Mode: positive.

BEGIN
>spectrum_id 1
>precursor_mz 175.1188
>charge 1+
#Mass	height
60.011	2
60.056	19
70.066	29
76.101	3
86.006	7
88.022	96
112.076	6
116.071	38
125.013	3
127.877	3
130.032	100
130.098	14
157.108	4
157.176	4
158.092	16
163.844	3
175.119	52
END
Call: Tentatively Arginine, NC(N)=NCCCC(N)C(=O)O (C6H14N4O2, [M+H]+). Some main peaks are unassigned, so the spectrum may be mixed. The spectrum may be mixed. Eluted at 25.8 min. CE 35.

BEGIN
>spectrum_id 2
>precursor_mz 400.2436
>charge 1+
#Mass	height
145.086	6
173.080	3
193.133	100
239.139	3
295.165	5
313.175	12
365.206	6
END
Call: Ranked ion formulas (unconfirmed): C19H34N3O6+, score 0.62. If right, neutral C19H33N3O6, [M+H]+. Assuming C19H34N3O6+: fragment formulas: 365.206 C19H29N2O5+, 313.175 C15H25N2O5+, 295.165 C15H23N2O4+, 193.133 C11H17N2O+, 145.086 C7H13O3+. Eluted at 25.6 min. CE 35.

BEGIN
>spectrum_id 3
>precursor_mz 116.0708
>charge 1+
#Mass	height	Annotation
70.066	100	C4H8N+ loss of CH2O2
116.071	59	precursor
END
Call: Ion C5H10NO2+, likely [M+H]+ of C5H9NO2; structure open. Class: Carboxylic acids and derivatives. Eluted at 25.6 min. CE 35.
Candidates for C5H9NO2 [M+H]+, with the chance of each: Proline, O=C(O)C1CCCN1 32%; something else 68%

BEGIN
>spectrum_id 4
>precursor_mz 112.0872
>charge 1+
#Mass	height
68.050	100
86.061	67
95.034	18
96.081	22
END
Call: Ion C5H10N3+, likely [M+H]+ of C5H9N3; structure open. Some main peaks are unassigned, so the spectrum may be mixed. Eluted at 25.9 min. CE 35.

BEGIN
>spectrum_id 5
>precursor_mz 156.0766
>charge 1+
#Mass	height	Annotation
95.061	8	C5H7N2+ loss of CH3NO2
110.071	100	C5H8N3+ loss of CH2O2
156.076	28	precursor
END
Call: [M+H]+ of C6H9N3O2; probably histidine, NC(Cc1c[nH]cn1)C(=O)O or a near isomer. Class: Carboxylic acids and derivatives. Eluted at 25.5 min. CE 35.
Candidates for C6H9N3O2 [M+H]+, with the chance of each: histidine, NC(Cc1c[nH]cn1)C(=O)O 45%; something else 55%

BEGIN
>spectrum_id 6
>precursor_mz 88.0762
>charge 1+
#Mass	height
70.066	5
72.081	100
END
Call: Composition C4H10NO+; not identified further. Eluted at 25.7 min. CE 35.

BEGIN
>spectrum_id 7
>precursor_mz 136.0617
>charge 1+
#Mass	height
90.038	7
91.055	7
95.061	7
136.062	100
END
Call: Ion formula probably C5H6N5+. This scan alone may not settle the call. The spectrum may be mixed. Eluted at 25.9 min. CE 35.

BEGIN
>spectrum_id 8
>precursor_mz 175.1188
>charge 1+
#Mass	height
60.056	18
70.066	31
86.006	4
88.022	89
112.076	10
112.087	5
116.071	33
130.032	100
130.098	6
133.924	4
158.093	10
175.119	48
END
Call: Tentatively Arginine, NC(N)=NCCCC(N)C(=O)O (C6H14N4O2, [M+H]+). Some main peaks are unassigned, so the spectrum may be mixed. The spectrum may be mixed. Eluted at 25.1 min. CE 35.

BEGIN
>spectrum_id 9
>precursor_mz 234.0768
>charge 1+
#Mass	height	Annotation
112.073	18	C4H11NNaO+ loss of C3H6O3S
144.993	100	C3H6NaO3S+ loss of C4H11NO
163.003	8	C3H8NaO4S+ loss of C4H9N
173.081	2
193.094	5
234.076	38	precursor
END
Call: Ion C7H17NNaO4S+, likely [M+Na]+ of C7H17NO4S; structure open. Class: Organic sulfonic acids and derivatives. Eluted at 26.0 min. CE 35.
Candidates for C7H17NO4S [M+Na]+, with the chance of each: C[N+](C)(CCO)CCCS(=O)(=O)[O-] 32%; something else 68%

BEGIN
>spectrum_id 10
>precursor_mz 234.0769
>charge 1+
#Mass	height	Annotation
112.073	18	C4H11NNaO+ loss of C3H6O3S
144.993	100	C3H6NaO3S+ loss of C4H11NO
163.003	7	C3H8NaO4S+ loss of C4H9N
173.080	2
193.095	6
234.076	40	precursor
END
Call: Ion C7H17NNaO4S+, likely [M+Na]+ of C7H17NO4S; structure open. Class: Organic sulfonic acids and derivatives. Eluted at 25.0 min. CE 35.
Candidates for C7H17NO4S [M+Na]+, with the chance of each: C[N+](C)(CCO)CCCS(=O)(=O)[O-] 32%; something else 68%

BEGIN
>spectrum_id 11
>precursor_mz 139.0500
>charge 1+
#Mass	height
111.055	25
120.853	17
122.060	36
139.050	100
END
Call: Ion formula probably C6H7N2O2+. The spectrum may be mixed. Eluted at 25.5 min. CE 35.

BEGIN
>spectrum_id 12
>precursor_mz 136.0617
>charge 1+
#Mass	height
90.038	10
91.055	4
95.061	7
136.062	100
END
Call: Ion formula probably C5H6N5+. This scan alone may not settle the call. The spectrum may be mixed. Eluted at 25.5 min. CE 35.

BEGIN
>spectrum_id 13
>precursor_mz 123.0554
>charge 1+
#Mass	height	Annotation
80.050	6	C5H6N+ loss of HNCO
96.045	2	C5H6NO+ loss of HCN
118.035	1
123.055	100	precursor
END
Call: Ion C6H7N2O+, likely [M+H]+ of C6H6N2O; structure open. Eluted at 26.1 min. CE 35.
Candidates for C6H6N2O [M+H]+, with the chance of each: Nicotinamide, NC(=O)c1cccnc1 44%; Isonicotinamide, NC(=O)c1ccncc1 26%; something else 30%

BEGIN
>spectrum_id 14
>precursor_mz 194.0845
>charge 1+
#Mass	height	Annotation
59.050	1
70.066	1
71.073	5
72.081	51	C4H10N+ loss of C3H6O3S
91.055	2
108.088	1
123.011	22	C3H7O3S+ loss of C4H9N
124.112	1
135.044	3
141.021	9
147.080	36
148.112	6
150.091	2
165.101	2
194.084	100	precursor
END
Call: Ion formula probably C7H16NO3S+. Eluted at 25.1 min. CE 35.

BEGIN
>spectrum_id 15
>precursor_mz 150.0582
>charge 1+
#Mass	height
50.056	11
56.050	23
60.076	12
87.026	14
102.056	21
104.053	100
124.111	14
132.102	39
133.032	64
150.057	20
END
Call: Neutral losses: NH3 to 133.032, CH2O2 to 104.053. By mass alone: 102.056 C4H8NO2+, 56.050 C3H6N+. The spectrum may be mixed. Eluted at 26.2 min. CE 35.

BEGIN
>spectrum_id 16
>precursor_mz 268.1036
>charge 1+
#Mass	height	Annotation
92.901	5
111.928	5
112.075	7	C6H10NO+ loss of C4H4N4O3
136.062	100	C5H6N5+ loss of C5H8O4
137.140	5
213.269	5
END
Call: Ion C10H14N5O4+, likely [M+H]+ of C10H13N5O4; structure open. Eluted at 25.0 min. CE 35.
Candidates for C10H13N5O4 [M+H]+, with the chance of each: Adenosine, Nc1ncnc2c1ncn2C1OC(CO)C(O)C1O 18%; 2-(hydroxymethyl)-5-(2-imino-1H-purin-9-yl)oxolane-3,4-diol, N=c1nc2c(c[nH]1)ncn2C1OC(CO)C(O)C1O 4%; something else 78%

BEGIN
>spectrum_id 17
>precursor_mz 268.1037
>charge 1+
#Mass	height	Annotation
83.019	5
112.076	9	C6H10NO+ loss of C4H4N4O3
136.062	100	C5H6N5+ loss of C5H8O4
214.121	6
END
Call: Ion C10H14N5O4+, likely [M+H]+ of C10H13N5O4; structure open. Eluted at 25.8 min. CE 35.
Candidates for C10H13N5O4 [M+H]+, with the chance of each: Adenosine, Nc1ncnc2c1ncn2C1OC(CO)C(O)C1O 27%; 2-(hydroxymethyl)-5-(2-imino-1H-purin-9-yl)oxolane-3,4-diol, N=c1nc2c(c[nH]1)ncn2C1OC(CO)C(O)C1O 4%; something else 69%

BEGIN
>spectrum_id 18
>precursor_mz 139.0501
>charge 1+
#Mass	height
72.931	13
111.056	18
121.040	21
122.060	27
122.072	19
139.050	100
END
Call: Ion C6H7N2O2+, likely [M+H]+ of C6H6N2O2; structure open. The spectrum may be mixed. Eluted at 25.1 min. CE 35.

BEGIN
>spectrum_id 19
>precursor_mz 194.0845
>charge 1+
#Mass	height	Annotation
71.074	3
72.081	49	C4H10N+ loss of C3H6O3S
123.011	25	C3H7O3S+ loss of C4H9N
124.112	1
135.044	3
141.011	1
141.021	9
147.080	33
148.112	5
150.091	1
194.084	100	precursor
END
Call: Ion formula probably C7H16NO3S+. Eluted at 25.6 min. CE 35.

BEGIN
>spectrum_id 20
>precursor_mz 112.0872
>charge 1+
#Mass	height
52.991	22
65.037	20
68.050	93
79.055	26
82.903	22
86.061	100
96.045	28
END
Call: Ion formula probably C5H10N3+. The call may need more than this one scan. Some main peaks are unassigned, so the spectrum may be mixed. Eluted at 25.1 min. CE 35.

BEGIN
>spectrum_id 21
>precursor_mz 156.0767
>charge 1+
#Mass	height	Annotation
95.061	9	C5H7N2+ loss of CH3NO2
110.071	100	C5H8N3+ loss of CH2O2
156.076	27	precursor
END
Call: [M+H]+ of C6H9N3O2; probably histidine, NC(Cc1c[nH]cn1)C(=O)O or a near isomer. Class: Carboxylic acids and derivatives. Eluted at 25.1 min. CE 35.
Candidates for C6H9N3O2 [M+H]+, with the chance of each: histidine, NC(Cc1c[nH]cn1)C(=O)O 45%; something else 55%

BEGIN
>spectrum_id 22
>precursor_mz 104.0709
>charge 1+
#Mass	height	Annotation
57.034	11	C3H5O+ loss of CH5NO
58.066	15	C3H8N+ loss of CH2O2
60.008	3
86.060	76	C4H8NO+ loss of H2O
87.045	11	C4H7O2+ loss of NH3
104.071	100	precursor
END
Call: Tentatively 3-aminoisobutanoic acid, CC(CN)C(=O)O or a related isomer (C4H9NO2, [M+H]+). Eluted at 25.6 min. CE 35.
Candidates for C4H9NO2 [M+H]+, with the chance of each: 3-aminoisobutanoic acid, CC(CN)C(=O)O 40%; something else 60%

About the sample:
Organism: Saccharomyces cerevisiae
Instrument: Thermo Q Exactive Orbitrap
Preparation in this study: Cells washed with ammonium acetate, extracted in 80% methanol at -80C, dried and reconstituted in 50% acetonitrile; HILIC (ZIC-pHILIC, pH 9.7) on Vanquish UHPLC with Q Exactive, polarity switching, full scan 70-1000.
Sample metadata: genotype: wild type; material: yeast cells; medium: yeast Synthetic Complete Medium; extract: 80% methanol
Data set: A pathogenic role for histone H3 copper reductase activity in a yeast model of Friedreich’s Ataxia
Accession: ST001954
